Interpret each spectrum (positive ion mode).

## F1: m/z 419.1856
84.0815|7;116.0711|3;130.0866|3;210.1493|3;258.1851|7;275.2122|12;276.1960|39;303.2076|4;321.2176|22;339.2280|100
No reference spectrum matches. Candidate ion formulas, none certain: C18H31N2O7S+ (score 0.11, explains 94%). Small ions: 84.0815 C5H10N+. Observed at 0.4 min.

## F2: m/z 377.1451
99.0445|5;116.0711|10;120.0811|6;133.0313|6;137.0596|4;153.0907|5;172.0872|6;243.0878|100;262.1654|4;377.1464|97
Likely Riboflavin, Cc1cc2nc3c(=O)[nH]c(=O)nc-3n(CC(O)C(O)C(O)CO)c2cc1C (C17H20N4O6, [M+H]+). Class: Pteridines and derivatives. (p = 0.82). Observed at 0.4 min.
Structure candidates for C17H20N4O6 [M+H]+, most likely first: Riboflavin, Cc1cc2nc3c(=O)[nH]c(=O)nc-3n(CC(O)C(O)C(O)CO)c2cc1C, p=0.82; Cc1cc2nc(-c3nnco3)c(=O)n(CC(O)C(O)C(O)CO)c2cc1C, p=0.05; Cc1cc2nc3[nH]c(=O)n(CC(O)C(O)C(O)CO)c(=O)c3nc2cc1C, p=0.04; other, p=0.09

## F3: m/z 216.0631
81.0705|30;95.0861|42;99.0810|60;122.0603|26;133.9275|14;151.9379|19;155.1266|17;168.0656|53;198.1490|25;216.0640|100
Ion formula C10H11NNaO3+; adduct and structure open. Another ion of the same compound would help confirm this. Observed at 0.5 min.

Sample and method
Organism: Mus musculus
Instrument: Q Exactive
Study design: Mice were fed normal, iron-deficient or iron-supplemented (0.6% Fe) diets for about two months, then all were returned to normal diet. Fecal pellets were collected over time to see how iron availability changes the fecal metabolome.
Health: healthy
Time: day 68
Material: feces
Method: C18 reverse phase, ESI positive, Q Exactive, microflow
Treatment: iron-supplemented diet (0.6% Fe)
Extract: methanol-water (4:1)
Study: 09182020 Mouse diet study microflow
Tags: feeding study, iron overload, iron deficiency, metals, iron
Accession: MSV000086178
